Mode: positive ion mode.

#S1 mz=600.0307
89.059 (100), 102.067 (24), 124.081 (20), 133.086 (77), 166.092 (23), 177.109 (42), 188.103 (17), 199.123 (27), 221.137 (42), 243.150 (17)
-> Fragments with one fitting formula: 89.059 C4H9O2+. Eluted at 3.9 min.

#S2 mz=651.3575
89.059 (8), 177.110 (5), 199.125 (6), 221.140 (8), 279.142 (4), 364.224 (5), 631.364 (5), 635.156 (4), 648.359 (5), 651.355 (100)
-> Ion formula probably C29H56NaO14+. This ion alone may not settle the call. Eluted at 3.9 min.

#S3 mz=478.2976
89.060 (7), 166.091 (7), 177.115 (6), 214.107 (4, C10H16NO4+), 380.332 (71, C27H42N+ loss of H2O4S), 381.333 (21), 398.339 (18, C27H44NO+ loss of SO3), 399.337 (6), 475.261 (6), 478.299 (100, C27H44NO4S+ (precursor))
-> Ion formula probably C27H44NO4S+. This scan alone may not settle the call. Eluted at 3.9 min.

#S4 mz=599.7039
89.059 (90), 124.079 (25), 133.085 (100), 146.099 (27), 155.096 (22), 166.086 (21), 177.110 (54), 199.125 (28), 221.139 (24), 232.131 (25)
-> Fragments with one fitting formula: 89.059 C4H9O2+. Eluted at 3.9 min.

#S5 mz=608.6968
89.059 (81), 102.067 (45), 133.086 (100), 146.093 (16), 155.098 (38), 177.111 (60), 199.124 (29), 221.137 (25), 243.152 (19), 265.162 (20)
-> Fragments with one fitting formula: 89.059 C4H9O2+. Eluted at 3.9 min.

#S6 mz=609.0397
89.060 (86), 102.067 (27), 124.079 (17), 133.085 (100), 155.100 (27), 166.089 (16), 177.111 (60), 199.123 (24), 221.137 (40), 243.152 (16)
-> Fragments with one fitting formula: 89.060 C4H9O2+. Eluted at 3.9 min.

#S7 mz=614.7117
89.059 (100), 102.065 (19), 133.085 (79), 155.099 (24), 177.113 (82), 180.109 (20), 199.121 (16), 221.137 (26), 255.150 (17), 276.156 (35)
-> Fragments with one fitting formula: 102.065 C3H8N3O+, 89.059 C4H9O2+. Eluted at 3.9 min.

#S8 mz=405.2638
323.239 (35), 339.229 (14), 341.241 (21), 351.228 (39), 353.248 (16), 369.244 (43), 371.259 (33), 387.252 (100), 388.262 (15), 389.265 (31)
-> The ion is C24H37O5+. This scan alone may not settle the call. Eluted at 4.0 min.

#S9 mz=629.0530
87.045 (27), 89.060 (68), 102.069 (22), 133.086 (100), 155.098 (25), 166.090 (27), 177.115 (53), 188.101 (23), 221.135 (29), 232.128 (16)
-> Fragments with one fitting formula: 89.060 C4H9O2+, 87.045 C4H7O2+. Eluted at 4.0 min.

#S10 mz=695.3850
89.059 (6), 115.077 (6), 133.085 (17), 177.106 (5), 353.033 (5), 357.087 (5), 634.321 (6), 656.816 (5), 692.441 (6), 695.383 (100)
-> Ion formula probably C31H60NaO15+. This ion alone may not settle the call. Eluted at 4.0 min.

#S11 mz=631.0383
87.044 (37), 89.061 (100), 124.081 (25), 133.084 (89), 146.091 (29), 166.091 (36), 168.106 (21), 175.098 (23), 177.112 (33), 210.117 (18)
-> Fragments with one fitting formula: 87.044 C4H7O2+. Eluted at 4.0 min.

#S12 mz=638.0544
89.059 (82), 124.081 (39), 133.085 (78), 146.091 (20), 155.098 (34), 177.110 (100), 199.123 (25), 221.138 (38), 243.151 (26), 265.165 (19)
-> Fragments with one fitting formula: 146.091 C5H12N3O2+, 89.059 C4H9O2+. Eluted at 4.0 min.

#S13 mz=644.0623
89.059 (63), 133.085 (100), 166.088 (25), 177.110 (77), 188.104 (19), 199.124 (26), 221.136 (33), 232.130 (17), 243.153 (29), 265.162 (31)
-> Fragments with one fitting formula: 89.059 C4H9O2+. Eluted at 4.0 min.

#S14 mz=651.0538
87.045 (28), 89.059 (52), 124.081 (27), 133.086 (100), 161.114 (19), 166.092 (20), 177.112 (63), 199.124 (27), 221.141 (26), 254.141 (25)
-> Fragments with one fitting formula: 133.086 C6H13O3+, 89.059 C4H9O2+, 87.045 C4H7O2+. Eluted at 4.0 min.

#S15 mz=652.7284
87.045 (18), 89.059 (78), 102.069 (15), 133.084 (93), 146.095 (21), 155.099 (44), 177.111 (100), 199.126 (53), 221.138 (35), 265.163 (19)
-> Fragments with one fitting formula: 146.095 C10H12N+, 89.059 C4H9O2+, 87.045 C4H7O2+. Eluted at 4.0 min.

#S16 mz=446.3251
128.069 (4), 161.132 (9, C12H17+), 178.116 (4), 199.151 (4), 343.727 (4), 428.257 (5), 428.317 (100, C27H42NO3+ loss of H2O), 429.318 (34), 430.331 (15), 446.327 (27, C27H44NO4+ (precursor))
-> The ion is C27H44NO4+. This scan alone may not settle the call. Eluted at 4.0 min.

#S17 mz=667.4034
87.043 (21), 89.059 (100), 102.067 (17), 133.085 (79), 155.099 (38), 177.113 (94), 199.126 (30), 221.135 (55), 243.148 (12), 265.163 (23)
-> Fragments with one fitting formula: 89.059 C4H9O2+, 87.043 C4H7O2+. Eluted at 4.0 min.

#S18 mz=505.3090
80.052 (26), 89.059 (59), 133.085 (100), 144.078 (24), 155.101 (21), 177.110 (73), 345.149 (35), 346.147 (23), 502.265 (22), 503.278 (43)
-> Fragments with one fitting formula: 89.059 C4H9O2+. Eluted at 4.0 min.

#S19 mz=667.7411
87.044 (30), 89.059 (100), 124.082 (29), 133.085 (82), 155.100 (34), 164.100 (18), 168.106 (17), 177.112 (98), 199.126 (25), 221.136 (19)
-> Fragments with one fitting formula: 89.059 C4H9O2+, 87.044 C4H7O2+. Eluted at 4.0 min.

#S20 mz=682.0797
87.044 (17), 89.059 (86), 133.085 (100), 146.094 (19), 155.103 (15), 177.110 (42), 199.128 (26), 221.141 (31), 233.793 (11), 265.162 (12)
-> Fragments with one fitting formula: 89.059 C4H9O2+, 87.044 C4H7O2+. Eluted at 4.0 min.

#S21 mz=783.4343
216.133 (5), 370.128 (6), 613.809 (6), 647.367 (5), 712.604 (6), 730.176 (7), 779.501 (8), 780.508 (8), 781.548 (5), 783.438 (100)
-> The ion is C35H68NaO17+. This ion alone may not settle the call. Eluted at 4.0 min.

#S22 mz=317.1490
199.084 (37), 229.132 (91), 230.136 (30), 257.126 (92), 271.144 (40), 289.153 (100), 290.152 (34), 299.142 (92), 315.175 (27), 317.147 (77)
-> Likely formula C17H20N2O4 ([M+H]+, ion C17H21N2O4+). Eluted at 4.0 min.

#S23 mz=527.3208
87.043 (19, C4H7O2+), 89.059 (78, C4H9O2+), 124.078 (37), 133.085 (100, C6H13O3+), 146.093 (43), 155.098 (23), 166.091 (20), 177.109 (62), 210.120 (20), 221.137 (21, C10H21O5+)
-> Ion formula probably C28H47O9+. This scan alone may not settle the call. Eluted at 4.0 min.

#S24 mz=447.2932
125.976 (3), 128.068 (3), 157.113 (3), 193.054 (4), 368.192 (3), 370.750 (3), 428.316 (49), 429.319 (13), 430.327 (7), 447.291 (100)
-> Ion formula probably C21H44NaO8+. This ion alone may not settle the call. Eluted at 4.0 min.

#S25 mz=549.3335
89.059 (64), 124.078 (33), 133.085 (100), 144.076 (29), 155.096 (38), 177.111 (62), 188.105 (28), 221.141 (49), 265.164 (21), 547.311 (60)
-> Fragments with one fitting formula: 89.059 C4H9O2+. Eluted at 4.1 min.

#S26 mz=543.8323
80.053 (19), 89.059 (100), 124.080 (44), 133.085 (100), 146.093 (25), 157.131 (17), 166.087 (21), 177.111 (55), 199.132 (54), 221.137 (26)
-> Fragments with one fitting formula: 89.059 C4H9O2+. Eluted at 4.1 min.

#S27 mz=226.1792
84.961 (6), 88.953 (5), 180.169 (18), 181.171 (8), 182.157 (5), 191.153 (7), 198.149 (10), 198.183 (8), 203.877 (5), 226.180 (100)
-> The ion is C13H24NO2+. This scan alone may not settle the call. Eluted at 4.1 min.

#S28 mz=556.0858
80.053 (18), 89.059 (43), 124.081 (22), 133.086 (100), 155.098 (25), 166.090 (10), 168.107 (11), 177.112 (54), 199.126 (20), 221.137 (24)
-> Fragments with one fitting formula: 133.086 C6H13O3+, 89.059 C4H9O2+. Eluted at 4.1 min.

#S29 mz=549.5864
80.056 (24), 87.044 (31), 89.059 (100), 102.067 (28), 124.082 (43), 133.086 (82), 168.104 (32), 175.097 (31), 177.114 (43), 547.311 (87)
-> Fragments with one fitting formula: 89.059 C4H9O2+, 87.044 C4H7O2+. Eluted at 4.1 min.

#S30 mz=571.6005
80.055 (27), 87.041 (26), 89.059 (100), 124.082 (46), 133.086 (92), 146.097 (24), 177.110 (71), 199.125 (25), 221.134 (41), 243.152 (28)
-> Fragments with one fitting formula: 146.097 C10H12N+, 89.059 C4H9O2+. Eluted at 4.1 min.

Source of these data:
Organism: Homo sapiens
MS platform: maXis
Study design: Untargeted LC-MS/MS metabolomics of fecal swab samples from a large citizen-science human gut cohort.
Material: feces
Clinical group: unhealthy (not otherwise specified)
Extract: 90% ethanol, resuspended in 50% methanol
Data set: AmericanGut3K dataset
Tags: Fecal
Repository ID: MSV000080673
